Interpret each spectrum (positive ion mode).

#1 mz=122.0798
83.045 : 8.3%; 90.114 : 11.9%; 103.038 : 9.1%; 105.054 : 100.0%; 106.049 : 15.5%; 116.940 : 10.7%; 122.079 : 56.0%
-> Mass differences fit NH3 to 105.054. Small ions: 106.049 C3H8NO3+, 105.054 C4H9O3+. RT = 389 s

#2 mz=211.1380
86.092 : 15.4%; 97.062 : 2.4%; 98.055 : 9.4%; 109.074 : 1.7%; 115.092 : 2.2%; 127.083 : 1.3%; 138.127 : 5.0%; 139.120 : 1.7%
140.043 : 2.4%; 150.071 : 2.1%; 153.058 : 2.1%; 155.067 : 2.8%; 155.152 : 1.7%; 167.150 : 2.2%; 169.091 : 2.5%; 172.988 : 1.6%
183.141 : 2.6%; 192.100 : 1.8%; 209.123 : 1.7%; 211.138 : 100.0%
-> Mass differences fit CO to 183.141, C3H6 to 169.091. RT = 450 s

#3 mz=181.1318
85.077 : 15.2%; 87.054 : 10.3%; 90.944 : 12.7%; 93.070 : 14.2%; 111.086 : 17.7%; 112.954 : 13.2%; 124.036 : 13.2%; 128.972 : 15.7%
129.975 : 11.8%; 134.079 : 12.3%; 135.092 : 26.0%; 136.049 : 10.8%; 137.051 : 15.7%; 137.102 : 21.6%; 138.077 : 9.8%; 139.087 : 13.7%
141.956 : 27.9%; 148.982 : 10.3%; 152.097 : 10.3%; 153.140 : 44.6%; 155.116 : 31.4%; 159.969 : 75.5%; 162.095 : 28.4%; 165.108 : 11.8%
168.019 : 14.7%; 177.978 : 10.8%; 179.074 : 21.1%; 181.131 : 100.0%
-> Small ions: 93.070 C7H9+, 87.054 C3H7N2O+, 85.077 C4H9N2+. RT = 669 s

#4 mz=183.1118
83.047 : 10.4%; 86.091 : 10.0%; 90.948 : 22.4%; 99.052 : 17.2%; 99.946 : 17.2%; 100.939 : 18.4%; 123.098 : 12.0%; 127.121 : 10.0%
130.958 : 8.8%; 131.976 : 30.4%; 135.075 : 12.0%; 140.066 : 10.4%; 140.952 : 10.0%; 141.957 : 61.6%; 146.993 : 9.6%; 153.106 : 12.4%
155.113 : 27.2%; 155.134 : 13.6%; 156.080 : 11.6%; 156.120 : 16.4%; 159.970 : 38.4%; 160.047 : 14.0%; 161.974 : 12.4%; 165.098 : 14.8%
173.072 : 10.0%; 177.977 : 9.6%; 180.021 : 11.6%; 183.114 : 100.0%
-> Best ion formula, uncertain: C9H15N2O2+. A better scan would help confirm this. Much of the strong signal is not assigned to this ion. RT = 763 s

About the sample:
Organism or sample type: Escherichia coli
MS platform: maXis 4G
Preparation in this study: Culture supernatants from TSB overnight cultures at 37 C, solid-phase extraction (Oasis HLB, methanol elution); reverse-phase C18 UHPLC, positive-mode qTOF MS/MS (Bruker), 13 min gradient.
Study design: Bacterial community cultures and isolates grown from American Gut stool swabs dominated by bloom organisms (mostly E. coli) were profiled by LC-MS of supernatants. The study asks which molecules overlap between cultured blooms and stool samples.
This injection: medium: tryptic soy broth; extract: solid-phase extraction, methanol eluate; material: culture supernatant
Title: AMG Bloom Attack
